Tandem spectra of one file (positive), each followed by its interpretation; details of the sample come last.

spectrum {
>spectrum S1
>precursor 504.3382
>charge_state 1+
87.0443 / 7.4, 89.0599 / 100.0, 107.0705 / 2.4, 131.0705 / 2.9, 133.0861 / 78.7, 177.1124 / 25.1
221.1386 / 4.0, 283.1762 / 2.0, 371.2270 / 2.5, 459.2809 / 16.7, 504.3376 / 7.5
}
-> [M+NH4]+ of C22H46O11; best candidate, uncertain: CCOCCOCCOCCOCCOCCOCCOCCOCCOCCOCCO. Class: Organooxygen compounds. It comes off at 2.6 min.
Peak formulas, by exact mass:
504.3376: C22H50NO11+ (precursor)
459.2809: C20H43O11+
221.1386: C10H21O5+
177.1124: C8H17O4+
133.0861: C6H13O3+
89.0599: C4H9O2+
87.0443: C4H7O2+
Structure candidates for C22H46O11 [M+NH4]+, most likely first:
64% CCOCCOCCOCCOCCOCCOCCOCCOCCOCCOCCO
3% OCCOCCOCCOCCOCCCCOCCOCCOCCOCCOCCO
33% none of these

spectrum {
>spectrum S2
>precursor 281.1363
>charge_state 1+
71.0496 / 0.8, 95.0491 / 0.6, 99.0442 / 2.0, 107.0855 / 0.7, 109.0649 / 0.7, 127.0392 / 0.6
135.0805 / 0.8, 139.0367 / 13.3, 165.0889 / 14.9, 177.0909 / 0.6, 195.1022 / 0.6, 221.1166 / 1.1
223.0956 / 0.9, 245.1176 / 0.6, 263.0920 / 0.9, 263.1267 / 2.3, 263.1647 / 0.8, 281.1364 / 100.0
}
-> Likely formula C13H22O5 ([M+Na]+, ion C13H22NaO5+). It comes off at 2.6 min.
Peak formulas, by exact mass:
281.1364: C13H22NaO5+ (precursor)
263.1267: C13H20NaO4+
221.1166: C13H17O3+
195.1022: C11H15O3+
165.0889: C8H14NaO2+
139.0367: C5H8NaO3+
135.0805: C9H11O+
127.0392: C6H7O3+
109.0649: C7H9O+
107.0855: C8H11+
99.0442: C5H7O2+
95.0491: C6H7O+
71.0496: C4H7O+

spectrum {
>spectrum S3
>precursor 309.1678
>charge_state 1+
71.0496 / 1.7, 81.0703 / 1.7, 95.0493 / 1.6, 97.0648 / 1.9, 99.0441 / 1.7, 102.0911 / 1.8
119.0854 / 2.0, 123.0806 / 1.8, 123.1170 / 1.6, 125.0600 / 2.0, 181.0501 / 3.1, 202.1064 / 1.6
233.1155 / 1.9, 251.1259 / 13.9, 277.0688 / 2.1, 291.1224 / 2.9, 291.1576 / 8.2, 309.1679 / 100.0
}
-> Likely formula C15H26O5 ([M+Na]+, ion C15H26NaO5+). It comes off at 2.6 min.
Peak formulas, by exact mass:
309.1679: C15H26NaO5+ (precursor)
291.1576: C15H24NaO4+
251.1259: C12H20NaO4+
233.1155: C12H18NaO3+
125.0600: C7H9O2+
123.1170: C9H15+
123.0806: C8H11O+
119.0854: C9H11+
99.0441: C5H7O2+
97.0648: C6H9O+
95.0493: C6H7O+
81.0703: C6H9+
71.0496: C4H7O+

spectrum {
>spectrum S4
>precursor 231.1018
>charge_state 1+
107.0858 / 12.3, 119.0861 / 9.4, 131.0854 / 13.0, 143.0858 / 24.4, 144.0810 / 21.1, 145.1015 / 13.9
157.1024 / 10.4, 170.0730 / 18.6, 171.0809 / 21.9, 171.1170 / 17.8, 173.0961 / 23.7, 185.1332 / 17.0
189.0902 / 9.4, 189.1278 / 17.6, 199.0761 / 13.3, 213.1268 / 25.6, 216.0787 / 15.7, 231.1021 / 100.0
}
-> Likely formula C14H14O3 ([M+H]+, ion C14H15O3+). It comes off at 2.6 min.
Peak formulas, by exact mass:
231.1021: C14H15O3+ (precursor)
216.0787: C13H12O3+•
199.0761: C13H11O2+
173.0961: C12H13O+
171.0809: C12H11O+
170.0730: C12H10O+•
145.1015: C11H13+
143.0858: C11H11+
131.0854: C10H11+
119.0861: C9H11+
107.0858: C8H11+
Structure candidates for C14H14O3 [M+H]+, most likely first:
40% Aucuparin, COc1cc(-c2ccccc2)cc(OC)c1O
60% none of these

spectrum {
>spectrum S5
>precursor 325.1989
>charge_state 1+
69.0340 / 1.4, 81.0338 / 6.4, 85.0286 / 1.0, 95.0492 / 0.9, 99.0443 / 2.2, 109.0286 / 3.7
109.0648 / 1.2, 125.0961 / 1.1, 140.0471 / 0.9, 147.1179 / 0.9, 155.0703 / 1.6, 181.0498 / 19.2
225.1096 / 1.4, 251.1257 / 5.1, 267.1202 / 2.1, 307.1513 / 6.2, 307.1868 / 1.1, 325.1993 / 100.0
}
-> Best ion formula, uncertain: C16H30NaO5+. This scan alone may not settle the call. It comes off at 2.6 min.

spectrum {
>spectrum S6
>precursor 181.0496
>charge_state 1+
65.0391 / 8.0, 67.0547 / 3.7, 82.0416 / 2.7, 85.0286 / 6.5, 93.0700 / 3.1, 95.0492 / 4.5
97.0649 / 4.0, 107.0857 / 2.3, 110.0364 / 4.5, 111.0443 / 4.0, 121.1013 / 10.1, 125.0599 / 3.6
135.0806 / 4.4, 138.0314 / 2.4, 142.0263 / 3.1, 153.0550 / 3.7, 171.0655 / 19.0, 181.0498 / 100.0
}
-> Ion formula C9H9O4+; adduct and structure open. It comes off at 2.6 min.
Peak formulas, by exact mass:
181.0498: C9H9O4+ (precursor)
153.0550: C8H9O3+
142.0263: C6H6O4+•
138.0314: C7H6O3+•
125.0599: C7H9O2+
111.0443: C6H7O2+
110.0364: C6H6O2+•
97.0649: C6H9O+
95.0492: C6H7O+
93.0700: C7H9+
85.0286: C4H5O2+
67.0547: C5H7+
65.0391: C5H5+

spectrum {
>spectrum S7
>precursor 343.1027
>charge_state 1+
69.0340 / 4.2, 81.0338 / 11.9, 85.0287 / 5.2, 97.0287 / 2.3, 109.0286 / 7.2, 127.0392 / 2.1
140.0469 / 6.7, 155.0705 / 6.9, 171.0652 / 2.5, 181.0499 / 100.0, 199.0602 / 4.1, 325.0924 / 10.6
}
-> Tentatively COc1cc(C(=O)OCC2OC(O)C(O)C(O)C2O)cc(OC)c1O or a related isomer (C15H20O10, [M+H-H2O]+). Class: Tannins. It comes off at 2.6 min.
Peak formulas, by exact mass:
325.0924: C15H17O8+
199.0602: C9H11O5+
181.0499: C9H9O4+
155.0705: C8H11O3+
109.0286: C6H5O2+
85.0287: C4H5O2+
81.0338: C5H5O+
69.0340: C4H5O+
Structure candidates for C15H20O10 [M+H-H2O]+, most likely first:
59% COc1cc(C(=O)OCC2OC(O)C(O)C(O)C2O)cc(OC)c1O
5% Benzoic acid + 1O, 2MeO, O-Hex, COc1cc(C(=O)OC2OC(CO)C(O)C(O)C2O)cc(OC)c1O
36% none of these

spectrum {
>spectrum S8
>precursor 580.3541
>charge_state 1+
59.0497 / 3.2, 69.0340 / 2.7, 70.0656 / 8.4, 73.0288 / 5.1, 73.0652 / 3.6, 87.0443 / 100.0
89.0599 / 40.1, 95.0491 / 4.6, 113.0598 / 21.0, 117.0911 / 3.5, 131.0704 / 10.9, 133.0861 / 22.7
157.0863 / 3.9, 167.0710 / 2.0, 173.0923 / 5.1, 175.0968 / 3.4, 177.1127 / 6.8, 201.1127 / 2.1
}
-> Best ion formula, uncertain: C24H54NO14+. Class: Organooxygen compounds. It comes off at 2.6 min.
Peak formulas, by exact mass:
177.1127: C8H17O4+
133.0861: C6H13O3+
131.0704: C6H11O3+
113.0598: C6H9O2+
95.0491: C6H7O+
89.0599: C4H9O2+
87.0443: C4H7O2+
73.0288: C3H5O2+
Structure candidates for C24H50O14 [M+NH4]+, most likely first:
20% OCCOCCOCCOCCOCCOCCOCCOCCOCCOCCOCCOCCOO
4% OCCOCCOCCOCCOCCOCCOOCCOCCOCCOCCOCCOCCO
76% none of these

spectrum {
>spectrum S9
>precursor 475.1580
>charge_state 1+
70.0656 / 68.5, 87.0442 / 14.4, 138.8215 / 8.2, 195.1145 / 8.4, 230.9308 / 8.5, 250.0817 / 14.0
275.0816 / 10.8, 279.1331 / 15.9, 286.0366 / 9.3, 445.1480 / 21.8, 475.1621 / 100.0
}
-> Precursor loses CH2O to 445.1480. Low-mass fragments fit 87.0442 C4H7O2+, 70.0656 C4H8N+. Possible markers: 70.0656 (proline immonium). No confident formula. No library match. It comes off at 2.7 min.

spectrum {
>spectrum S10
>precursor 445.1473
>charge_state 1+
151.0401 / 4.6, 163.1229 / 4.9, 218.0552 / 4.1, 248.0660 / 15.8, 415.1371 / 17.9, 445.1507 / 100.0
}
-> Precursor loses CH2O to 415.1371. Low-mass fragments fit 163.1229 C10H15N2+. No confident formula. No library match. It comes off at 2.7 min.

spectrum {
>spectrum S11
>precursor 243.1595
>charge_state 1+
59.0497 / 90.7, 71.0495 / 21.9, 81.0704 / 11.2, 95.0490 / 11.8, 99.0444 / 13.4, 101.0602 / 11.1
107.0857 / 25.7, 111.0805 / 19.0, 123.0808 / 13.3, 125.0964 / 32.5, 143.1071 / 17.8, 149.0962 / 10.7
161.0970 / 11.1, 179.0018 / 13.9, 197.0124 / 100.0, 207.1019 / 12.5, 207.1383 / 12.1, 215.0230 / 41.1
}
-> Best ion formula, uncertain: C13H23O4+. It comes off at 2.7 min.
Peak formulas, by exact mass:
207.1383: C13H19O2+
161.0970: C11H13O+
149.0962: C10H13O+
143.1071: C8H15O2+
125.0964: C8H13O+
123.0808: C8H11O+
111.0805: C7H11O+
107.0857: C8H11+
101.0602: C5H9O2+
99.0444: C5H7O2+
95.0490: C6H7O+
81.0704: C6H9+
71.0495: C4H7O+
59.0497: C3H7O+

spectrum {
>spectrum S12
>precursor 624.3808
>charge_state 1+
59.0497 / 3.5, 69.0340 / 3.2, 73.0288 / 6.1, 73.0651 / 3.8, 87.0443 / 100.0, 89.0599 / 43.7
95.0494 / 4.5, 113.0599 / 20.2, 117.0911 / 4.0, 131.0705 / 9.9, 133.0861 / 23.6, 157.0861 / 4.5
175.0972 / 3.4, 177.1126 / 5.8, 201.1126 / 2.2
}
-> Low-mass fragments fit 133.0861 C6H13O3+, 131.0705 C6H11O3+, 113.0599 C6H9O2+, 89.0599 C4H9O2+, 87.0443 C4H7O2+, 73.0288 C3H5O2+. Possible markers: 133.0861 (polyethylene glycol unit), 89.0599 (polyethylene glycol unit). No confident formula. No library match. It comes off at 2.7 min.

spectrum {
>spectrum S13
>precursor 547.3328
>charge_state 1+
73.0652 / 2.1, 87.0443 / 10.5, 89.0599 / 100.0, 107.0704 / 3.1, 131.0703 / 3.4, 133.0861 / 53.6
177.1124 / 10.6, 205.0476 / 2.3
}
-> [M+H]+ of C24H50O13; best candidate, uncertain: dodecaethylene glycol, OCCOCCOCCOCCOCCOCCOCCOCCOCCOCCOCCOCCO. Class: Organooxygen compounds. It comes off at 2.7 min.
Peak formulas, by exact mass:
177.1124: C8H17O4+
133.0861: C6H13O3+
89.0599: C4H9O2+
87.0443: C4H7O2+
Structure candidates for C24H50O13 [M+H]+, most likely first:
61% dodecaethylene glycol, OCCOCCOCCOCCOCCOCCOCCOCCOCCOCCOCCOCCO
39% none of these

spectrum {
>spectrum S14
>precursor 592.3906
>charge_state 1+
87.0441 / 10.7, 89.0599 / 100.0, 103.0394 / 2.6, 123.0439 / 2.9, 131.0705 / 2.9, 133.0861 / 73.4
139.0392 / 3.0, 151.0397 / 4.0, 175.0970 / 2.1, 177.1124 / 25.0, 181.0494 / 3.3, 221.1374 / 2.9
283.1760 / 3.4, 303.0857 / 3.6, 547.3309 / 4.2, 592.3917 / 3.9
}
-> Likely formula C26H54O13 ([M+NH4]+, ion C26H58NO13+). Class: Organooxygen compounds. It comes off at 2.7 min.
Peak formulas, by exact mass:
592.3917: C26H58NO13+ (precursor)
177.1124: C8H17O4+
133.0861: C6H13O3+
89.0599: C4H9O2+
87.0441: C4H7O2+
Structure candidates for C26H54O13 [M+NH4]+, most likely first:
43% CCOCCOCCOCCOCCOCCOCCOCCOCCOCCOCCOCCOCCO
5% OCCOCCOCCOCCOCCOCCCCOCCOCCOCCOCCOCCOCCO
52% none of these

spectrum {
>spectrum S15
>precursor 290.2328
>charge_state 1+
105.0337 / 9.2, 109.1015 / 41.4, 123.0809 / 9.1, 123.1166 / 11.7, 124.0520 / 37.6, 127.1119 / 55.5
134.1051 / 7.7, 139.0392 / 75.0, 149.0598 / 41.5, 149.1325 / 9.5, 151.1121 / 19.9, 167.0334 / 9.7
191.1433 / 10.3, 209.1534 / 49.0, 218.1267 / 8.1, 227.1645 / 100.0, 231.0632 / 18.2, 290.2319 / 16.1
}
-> Best ion formula, uncertain: C15H32NO4+. It comes off at 2.7 min.
Peak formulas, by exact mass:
290.2319: C15H32NO4+ (precursor)
227.1645: C13H23O3+
209.1534: C13H21O2+
191.1433: C13H19O+
151.1121: C10H15O+
149.1325: C11H17+
127.1119: C8H15O+
124.0520: C7H8O2+•
123.1166: C9H15+
123.0809: C8H11O+
109.1015: C8H13+
105.0337: C7H5O+

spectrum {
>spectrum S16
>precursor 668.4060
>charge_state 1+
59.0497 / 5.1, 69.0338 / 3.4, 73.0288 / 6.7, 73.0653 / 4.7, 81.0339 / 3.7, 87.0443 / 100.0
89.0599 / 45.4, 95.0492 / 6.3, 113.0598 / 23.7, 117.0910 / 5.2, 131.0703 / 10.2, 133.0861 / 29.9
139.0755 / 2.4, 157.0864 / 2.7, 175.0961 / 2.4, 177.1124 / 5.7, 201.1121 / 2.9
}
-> Low-mass fragments fit 133.0861 C6H13O3+, 131.0703 C6H11O3+, 117.0910 C6H13O2+, 113.0598 C6H9O2+, 95.0492 C6H7O+, 89.0599 C4H9O2+, 87.0443 C4H7O2+, 73.0288 C3H5O2+, 59.0497 C3H7O+. Possible markers: 133.0861 (polyethylene glycol unit), 89.0599 (polyethylene glycol unit). No confident formula. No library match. It comes off at 2.8 min.

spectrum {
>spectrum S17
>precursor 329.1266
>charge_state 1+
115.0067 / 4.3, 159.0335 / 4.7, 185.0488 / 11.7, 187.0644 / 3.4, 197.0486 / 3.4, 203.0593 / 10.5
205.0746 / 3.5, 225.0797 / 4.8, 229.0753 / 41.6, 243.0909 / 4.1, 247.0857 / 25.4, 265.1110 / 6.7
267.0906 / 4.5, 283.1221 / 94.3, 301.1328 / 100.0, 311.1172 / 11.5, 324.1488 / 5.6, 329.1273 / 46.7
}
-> Reads as metal adduct ion. It comes off at 2.8 min.

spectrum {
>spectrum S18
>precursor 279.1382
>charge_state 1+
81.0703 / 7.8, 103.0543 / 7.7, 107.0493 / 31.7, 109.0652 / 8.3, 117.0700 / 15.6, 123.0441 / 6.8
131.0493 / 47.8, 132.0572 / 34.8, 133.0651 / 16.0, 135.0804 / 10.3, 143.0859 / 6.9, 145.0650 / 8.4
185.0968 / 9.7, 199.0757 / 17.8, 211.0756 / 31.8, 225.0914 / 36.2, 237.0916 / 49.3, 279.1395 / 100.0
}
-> Likely formula C19H18O2 ([M+H]+, ion C19H19O2+). It comes off at 2.8 min.
Peak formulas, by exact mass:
279.1395: C19H19O2+ (precursor)
237.0916: C16H13O2+
225.0914: C15H13O2+
211.0756: C14H11O2+
199.0757: C13H11O2+
185.0968: C13H13O+
145.0650: C10H9O+
143.0859: C11H11+
135.0804: C9H11O+
133.0651: C9H9O+
132.0572: C9H8O+•
131.0493: C9H7O+
123.0441: C7H7O2+
117.0700: C9H9+
109.0652: C7H9O+
107.0493: C7H7O+
103.0543: C8H7+
81.0703: C6H9+
Structure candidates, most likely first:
26% Oc1ccc2cc1Oc1ccc(cc1)CCC=CC=CC2 as [M+H]+
4% Oc1ccc2cc1Oc1ccc(cc1)CCC=CC(O)CC2 as [M+H-H2O]+
70% none of these

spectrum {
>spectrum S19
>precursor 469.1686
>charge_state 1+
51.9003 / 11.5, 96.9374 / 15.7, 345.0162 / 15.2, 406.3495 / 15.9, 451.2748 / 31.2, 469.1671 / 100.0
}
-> Best ion formula, uncertain: C20H30NaO11+. This scan alone may not settle the call. It comes off at 2.8 min.

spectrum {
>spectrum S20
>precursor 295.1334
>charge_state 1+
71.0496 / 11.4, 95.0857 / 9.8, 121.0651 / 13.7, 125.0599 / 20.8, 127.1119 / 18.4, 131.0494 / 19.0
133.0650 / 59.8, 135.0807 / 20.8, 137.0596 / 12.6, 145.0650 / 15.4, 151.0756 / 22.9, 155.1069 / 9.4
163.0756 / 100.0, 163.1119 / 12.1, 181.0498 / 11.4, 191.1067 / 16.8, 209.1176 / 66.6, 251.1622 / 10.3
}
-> Best ion formula, uncertain: C19H19O3+. It comes off at 2.8 min.
Peak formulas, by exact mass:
191.1067: C12H15O2+
163.1119: C11H15O+
163.0756: C10H11O2+
151.0756: C9H11O2+
145.0650: C10H9O+
137.0596: C8H9O2+
135.0807: C9H11O+
133.0650: C9H9O+
131.0494: C9H7O+
125.0599: C7H9O2+
121.0651: C8H9O+
95.0857: C7H11+
71.0496: C4H7O+

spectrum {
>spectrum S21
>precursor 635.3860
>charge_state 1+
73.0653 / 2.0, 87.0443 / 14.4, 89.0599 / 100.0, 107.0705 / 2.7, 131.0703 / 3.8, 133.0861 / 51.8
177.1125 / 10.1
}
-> Likely HO-PEG14-OH, OCCOCCOCCOCCOCCOCCOCCOCCOCCOCCOCCOCCOCCOCCO (C28H58O15, [M+H]+). Class: Organooxygen compounds. It comes off at 2.8 min.
Peak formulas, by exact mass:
177.1125: C8H17O4+
133.0861: C6H13O3+
89.0599: C4H9O2+
87.0443: C4H7O2+
Structure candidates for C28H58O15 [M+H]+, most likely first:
83% HO-PEG14-OH, OCCOCCOCCOCCOCCOCCOCCOCCOCCOCCOCCOCCOCCOCCO
17% none of these

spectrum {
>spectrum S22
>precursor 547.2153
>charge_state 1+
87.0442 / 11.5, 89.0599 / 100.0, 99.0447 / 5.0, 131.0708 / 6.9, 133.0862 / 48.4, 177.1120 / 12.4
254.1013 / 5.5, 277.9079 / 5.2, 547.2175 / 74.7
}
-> Best ion formula, uncertain: C26H36NaO11+. This ion alone may not settle the call. It comes off at 2.9 min.
Peak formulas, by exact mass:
547.2175: C26H36NaO11+ (precursor)
177.1120: C8H17O4+
133.0862: C6H13O3+
131.0708: C6H11O3+
99.0447: C5H7O2+
89.0599: C4H9O2+
87.0442: C4H7O2+

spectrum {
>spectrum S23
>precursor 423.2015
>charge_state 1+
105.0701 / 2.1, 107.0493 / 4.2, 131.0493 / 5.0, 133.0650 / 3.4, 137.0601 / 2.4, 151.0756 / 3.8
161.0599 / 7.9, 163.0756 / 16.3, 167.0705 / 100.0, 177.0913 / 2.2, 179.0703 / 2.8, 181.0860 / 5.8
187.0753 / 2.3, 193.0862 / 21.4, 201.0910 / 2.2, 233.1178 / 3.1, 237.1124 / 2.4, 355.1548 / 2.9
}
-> [M+H]+ of C22H30O8; best candidate, uncertain: 5,5'-Dimethoxysecoisolariciresinol, COc1cc(CC(CO)C(CO)Cc2cc(OC)c(O)c(OC)c2)cc(OC)c1O. Class: Dibenzylbutane lignans. It comes off at 2.9 min.
Peak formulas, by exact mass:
193.0862: C11H13O3+
181.0860: C10H13O3+
167.0705: C9H11O3+
163.0756: C10H11O2+
161.0599: C10H9O2+
131.0493: C9H7O+
107.0493: C7H7O+
Structure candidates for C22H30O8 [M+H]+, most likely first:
56% 5,5'-Dimethoxysecoisolariciresinol, COc1cc(CC(CO)C(CO)Cc2cc(OC)c(O)c(OC)c2)cc(OC)c1O
4% COc1cc(CC(O)C(O)CC(O)CCc2cc(OC)c(O)c(OC)c2)ccc1O
40% none of these

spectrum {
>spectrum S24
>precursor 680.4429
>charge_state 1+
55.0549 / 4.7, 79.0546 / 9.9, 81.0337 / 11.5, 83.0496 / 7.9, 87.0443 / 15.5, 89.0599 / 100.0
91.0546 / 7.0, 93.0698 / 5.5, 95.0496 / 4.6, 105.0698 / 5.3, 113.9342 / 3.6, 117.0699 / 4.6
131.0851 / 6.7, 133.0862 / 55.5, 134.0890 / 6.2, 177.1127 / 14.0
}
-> Tentatively OCCOCCOCCOCCOCCOCCOCCCCOCCOCCOCCOCCOCCOCCOCCO or a related isomer (C30H62O15, [M+NH4]+). Class: Organooxygen compounds. This scan alone may not settle the call. It comes off at 2.9 min.
Peak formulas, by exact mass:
177.1127: C8H17O4+
133.0862: C6H13O3+
131.0851: C10H11+
117.0699: C9H9+
105.0698: C8H9+
95.0496: C6H7O+
93.0698: C7H9+
91.0546: C7H7+
89.0599: C4H9O2+
87.0443: C4H7O2+
83.0496: C5H7O+
81.0337: C5H5O+
79.0546: C6H7+
55.0549: C4H7+
Structure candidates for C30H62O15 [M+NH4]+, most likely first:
30% CCOCCOCCOCCOCCOCCOCCOCCOCCOCCOCCOCCOCCOCCOCCO
12% OCCOCCOCCOCCOCCOCCOCCCCOCCOCCOCCOCCOCCOCCOCCO
58% none of these

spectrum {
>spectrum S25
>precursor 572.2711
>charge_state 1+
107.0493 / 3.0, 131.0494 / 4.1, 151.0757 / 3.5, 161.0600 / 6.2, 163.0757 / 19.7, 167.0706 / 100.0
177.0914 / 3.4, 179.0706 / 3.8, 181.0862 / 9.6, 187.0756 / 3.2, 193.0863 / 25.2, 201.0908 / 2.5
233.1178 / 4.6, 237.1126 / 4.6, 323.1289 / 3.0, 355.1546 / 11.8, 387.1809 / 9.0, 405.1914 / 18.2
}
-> Tentatively Ssioriside, COc1cc(CC(CO)C(COC2OCC(O)C(O)C2O)Cc2cc(OC)c(O)c(OC)c2)cc(OC)c1O or a related isomer (C27H38O12, [M+NH4]+). Class: Lignan glycosides. It comes off at 2.9 min.
Peak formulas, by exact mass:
405.1914: C22H29O7+
237.1126: C13H17O4+
233.1178: C14H17O3+
193.0863: C11H13O3+
181.0862: C10H13O3+
167.0706: C9H11O3+
163.0757: C10H11O2+
161.0600: C10H9O2+
131.0494: C9H7O+
Structure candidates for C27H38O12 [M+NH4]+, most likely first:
69% Ssioriside, COc1cc(CC(CO)C(COC2OCC(O)C(O)C2O)Cc2cc(OC)c(O)c(OC)c2)cc(OC)c1O
31% none of these

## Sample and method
Species: Homo sapiens
Instrument: Q Exactive
Study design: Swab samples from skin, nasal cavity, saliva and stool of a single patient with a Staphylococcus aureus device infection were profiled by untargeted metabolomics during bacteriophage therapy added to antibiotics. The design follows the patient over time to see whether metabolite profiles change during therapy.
Sample: method: C18 reverse phase, positive ESI, Q Exactive; clinical group: Staphylococcus aureus device infection; extract: methanol-water (4:1); treatment: bacteriophage therapy with antibiotics; material: saliva swab; time: day 7
Title: Bacteriophage
Accession: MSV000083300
